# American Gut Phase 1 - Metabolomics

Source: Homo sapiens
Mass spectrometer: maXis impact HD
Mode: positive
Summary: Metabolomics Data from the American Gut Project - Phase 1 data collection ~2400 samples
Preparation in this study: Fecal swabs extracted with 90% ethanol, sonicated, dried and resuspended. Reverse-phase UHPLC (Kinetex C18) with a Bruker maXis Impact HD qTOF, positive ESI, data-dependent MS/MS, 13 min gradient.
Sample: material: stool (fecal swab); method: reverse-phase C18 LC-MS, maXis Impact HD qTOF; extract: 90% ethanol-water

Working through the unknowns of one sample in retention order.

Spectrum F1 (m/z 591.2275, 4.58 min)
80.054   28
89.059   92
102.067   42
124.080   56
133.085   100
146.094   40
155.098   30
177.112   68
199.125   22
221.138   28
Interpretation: By mass alone: 89.059 C4H9O2+. Often a marker: 89.059 (polyethylene glycol unit); isomers are possible. No confident formula. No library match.

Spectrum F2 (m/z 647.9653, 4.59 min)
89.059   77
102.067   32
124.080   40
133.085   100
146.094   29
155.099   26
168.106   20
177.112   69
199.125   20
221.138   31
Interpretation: By mass alone: 89.059 C4H9O2+. Often a marker: 89.059 (polyethylene glycol unit); isomers are possible. No confident formula. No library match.

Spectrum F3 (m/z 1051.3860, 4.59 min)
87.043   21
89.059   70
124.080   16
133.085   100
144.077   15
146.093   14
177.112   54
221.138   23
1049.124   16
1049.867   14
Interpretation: By mass alone: 89.059 C4H9O2+, 87.043 C4H7O2+. Often a marker: 89.059 (polyethylene glycol unit); isomers are possible. No confident formula. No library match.

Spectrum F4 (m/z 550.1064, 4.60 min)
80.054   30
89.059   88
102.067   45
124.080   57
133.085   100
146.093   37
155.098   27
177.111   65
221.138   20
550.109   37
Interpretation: By mass alone: 89.059 C4H9O2+. Often a marker: 89.059 (polyethylene glycol unit); isomers are possible. No confident formula. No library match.

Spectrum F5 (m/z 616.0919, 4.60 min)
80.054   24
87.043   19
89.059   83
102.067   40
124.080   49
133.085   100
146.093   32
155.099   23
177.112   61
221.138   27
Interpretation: By mass alone: 89.059 C4H9O2+, 87.043 C4H7O2+. Often a marker: 89.059 (polyethylene glycol unit); isomers are possible. No confident formula. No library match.

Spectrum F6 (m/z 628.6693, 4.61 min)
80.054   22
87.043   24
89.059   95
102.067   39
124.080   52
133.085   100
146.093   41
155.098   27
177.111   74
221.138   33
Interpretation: By mass alone: 89.059 C4H9O2+, 87.043 C4H7O2+. Often a marker: 89.059 (polyethylene glycol unit); isomers are possible. No confident formula. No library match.

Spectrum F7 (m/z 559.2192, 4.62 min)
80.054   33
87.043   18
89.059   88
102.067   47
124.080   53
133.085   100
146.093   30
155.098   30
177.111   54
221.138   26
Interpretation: By mass alone: 89.059 C4H9O2+, 87.043 C4H7O2+. Often a marker: 89.059 (polyethylene glycol unit); isomers are possible. No confident formula. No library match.

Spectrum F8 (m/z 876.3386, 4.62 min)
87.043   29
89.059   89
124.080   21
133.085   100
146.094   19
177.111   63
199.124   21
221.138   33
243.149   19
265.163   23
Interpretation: By mass alone: 89.059 C4H9O2+, 87.043 C4H7O2+. Often a marker: 89.059 (polyethylene glycol unit); isomers are possible. No confident formula. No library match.

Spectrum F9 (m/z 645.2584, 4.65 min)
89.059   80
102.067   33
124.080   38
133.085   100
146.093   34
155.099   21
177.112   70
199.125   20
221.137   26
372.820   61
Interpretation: By mass alone: 89.059 C4H9O2+. Often a marker: 89.059 (polyethylene glycol unit); isomers are possible. No confident formula. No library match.

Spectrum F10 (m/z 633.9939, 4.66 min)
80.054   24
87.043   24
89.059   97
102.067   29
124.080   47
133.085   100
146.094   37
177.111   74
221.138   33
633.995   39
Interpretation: By mass alone: 89.059 C4H9O2+, 87.043 C4H7O2+. Often a marker: 89.059 (polyethylene glycol unit); isomers are possible. No confident formula. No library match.

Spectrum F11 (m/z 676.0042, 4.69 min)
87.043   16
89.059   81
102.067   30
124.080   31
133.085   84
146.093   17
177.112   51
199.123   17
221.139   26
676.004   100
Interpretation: By mass alone: 89.059 C4H9O2+, 87.043 C4H7O2+. Often a marker: 89.059 (polyethylene glycol unit); isomers are possible. No confident formula. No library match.

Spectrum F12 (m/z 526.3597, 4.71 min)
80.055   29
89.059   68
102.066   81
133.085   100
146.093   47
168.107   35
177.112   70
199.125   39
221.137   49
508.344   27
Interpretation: Ion formula probably C29H52NO5S+. A better scan would help confirm this. (p = 0.54).
Annotated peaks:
508.344 C29H50NO4S+ (H2O lost)
Structure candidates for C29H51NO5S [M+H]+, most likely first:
CCC1C(O)C2C3CCC(C(C)CCC(=O)NS(=O)(=O)C(C)C)C3(C)CCC2C2(C)CCC(O)CC12: 14%
CC(C)C(CS(=O)(=O)O)NC(=O)CCC(C)C1CCC2C3CCC4CC(O)CCC4(C)C3CCC12C: 4%
not listed: 82%

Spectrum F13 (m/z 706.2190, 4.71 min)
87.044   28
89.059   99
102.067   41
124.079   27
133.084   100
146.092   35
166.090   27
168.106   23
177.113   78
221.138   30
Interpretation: By mass alone: 89.059 C4H9O2+, 87.044 C4H7O2+. Often a marker: 89.059 (polyethylene glycol unit); isomers are possible. No confident formula. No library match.

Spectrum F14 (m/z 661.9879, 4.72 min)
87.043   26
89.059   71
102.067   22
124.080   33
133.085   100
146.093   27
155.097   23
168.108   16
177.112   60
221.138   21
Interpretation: By mass alone: 89.059 C4H9O2+, 87.043 C4H7O2+. Often a marker: 89.059 (polyethylene glycol unit); isomers are possible. No confident formula. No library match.

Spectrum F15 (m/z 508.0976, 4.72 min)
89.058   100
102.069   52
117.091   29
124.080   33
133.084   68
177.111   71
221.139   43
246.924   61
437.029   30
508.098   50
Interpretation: By mass alone: 117.091 C6H13O2+, 89.058 C4H9O2+. Often a marker: 89.058 (polyethylene glycol unit); isomers are possible. No confident formula. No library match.

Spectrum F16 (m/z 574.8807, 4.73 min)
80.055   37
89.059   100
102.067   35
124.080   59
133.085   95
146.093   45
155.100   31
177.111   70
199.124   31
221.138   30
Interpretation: By mass alone: 89.059 C4H9O2+. Often a marker: 89.059 (polyethylene glycol unit); isomers are possible. No confident formula. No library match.

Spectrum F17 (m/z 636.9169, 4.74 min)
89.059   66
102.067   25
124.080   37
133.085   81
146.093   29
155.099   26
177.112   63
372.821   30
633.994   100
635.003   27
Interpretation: By mass alone: 89.059 C4H9O2+. Often a marker: 89.059 (polyethylene glycol unit); isomers are possible. No confident formula. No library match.

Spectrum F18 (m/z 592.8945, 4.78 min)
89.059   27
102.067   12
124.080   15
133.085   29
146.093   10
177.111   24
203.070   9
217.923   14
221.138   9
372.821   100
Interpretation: Likely inorganic or metal-containing ion. A better scan would help confirm this. (p = 0.77)

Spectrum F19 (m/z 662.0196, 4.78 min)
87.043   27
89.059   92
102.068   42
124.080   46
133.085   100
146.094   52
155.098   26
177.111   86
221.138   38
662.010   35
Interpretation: By mass alone: 89.059 C4H9O2+, 87.043 C4H7O2+. Often a marker: 89.059 (polyethylene glycol unit); isomers are possible. No confident formula. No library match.

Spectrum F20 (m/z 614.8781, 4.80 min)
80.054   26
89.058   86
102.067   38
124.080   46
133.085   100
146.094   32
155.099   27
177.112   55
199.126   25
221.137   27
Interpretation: By mass alone: 89.058 C4H9O2+. Often a marker: 89.058 (polyethylene glycol unit); isomers are possible. No confident formula. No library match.

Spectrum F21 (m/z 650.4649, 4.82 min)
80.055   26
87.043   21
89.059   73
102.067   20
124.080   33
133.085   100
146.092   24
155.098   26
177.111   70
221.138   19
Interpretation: By mass alone: 89.059 C4H9O2+, 87.043 C4H7O2+. Often a marker: 89.059 (polyethylene glycol unit); isomers are possible. No confident formula. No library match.

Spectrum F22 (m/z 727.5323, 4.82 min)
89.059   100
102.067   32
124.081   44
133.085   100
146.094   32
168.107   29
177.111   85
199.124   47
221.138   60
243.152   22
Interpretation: By mass alone: 89.059 C4H9O2+. Often a marker: 89.059 (polyethylene glycol unit); isomers are possible. No confident formula. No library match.

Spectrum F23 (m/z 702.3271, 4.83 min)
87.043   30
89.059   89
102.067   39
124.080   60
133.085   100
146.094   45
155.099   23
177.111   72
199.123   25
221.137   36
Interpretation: By mass alone: 89.059 C4H9O2+, 87.043 C4H7O2+. Often a marker: 89.059 (polyethylene glycol unit); isomers are possible. No confident formula. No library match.

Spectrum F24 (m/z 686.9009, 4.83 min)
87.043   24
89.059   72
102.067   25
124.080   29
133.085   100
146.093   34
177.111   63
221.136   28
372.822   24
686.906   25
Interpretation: By mass alone: 89.059 C4H9O2+, 87.043 C4H7O2+. Often a marker: 89.059 (polyethylene glycol unit); isomers are possible. No confident formula. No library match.

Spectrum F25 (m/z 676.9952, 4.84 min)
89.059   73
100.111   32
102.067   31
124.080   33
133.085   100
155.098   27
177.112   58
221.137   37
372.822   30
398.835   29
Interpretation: By mass alone: 100.111 C6H14N+, 89.059 C4H9O2+. Often a marker: 89.059 (polyethylene glycol unit); isomers are possible. No confident formula. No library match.

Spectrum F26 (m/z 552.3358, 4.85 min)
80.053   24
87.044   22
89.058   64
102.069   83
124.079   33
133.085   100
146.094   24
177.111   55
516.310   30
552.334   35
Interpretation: Ion formula probably C33H46NO6+. A better scan would help confirm this.

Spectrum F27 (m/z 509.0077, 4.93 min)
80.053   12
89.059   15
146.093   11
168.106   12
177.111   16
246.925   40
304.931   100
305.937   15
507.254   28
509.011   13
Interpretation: By mass alone: 89.059 C4H9O2+. Often a marker: 89.059 (polyethylene glycol unit); isomers are possible. No confident formula. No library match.

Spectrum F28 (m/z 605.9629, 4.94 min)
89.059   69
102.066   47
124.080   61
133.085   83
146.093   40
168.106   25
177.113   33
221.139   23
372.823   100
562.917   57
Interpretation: By mass alone: 89.059 C4H9O2+. Often a marker: 89.059 (polyethylene glycol unit); isomers are possible. No confident formula. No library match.

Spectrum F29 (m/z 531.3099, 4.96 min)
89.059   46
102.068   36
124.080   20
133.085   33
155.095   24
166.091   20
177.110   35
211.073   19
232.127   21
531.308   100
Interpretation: By mass alone: 89.059 C4H9O2+. Often a marker: 89.059 (polyethylene glycol unit); isomers are possible. No confident formula. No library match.

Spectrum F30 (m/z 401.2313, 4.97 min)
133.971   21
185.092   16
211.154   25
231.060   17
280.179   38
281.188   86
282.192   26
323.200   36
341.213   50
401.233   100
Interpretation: Likely formula C24H32O5 ([M+H]+, ion C24H33O5+).
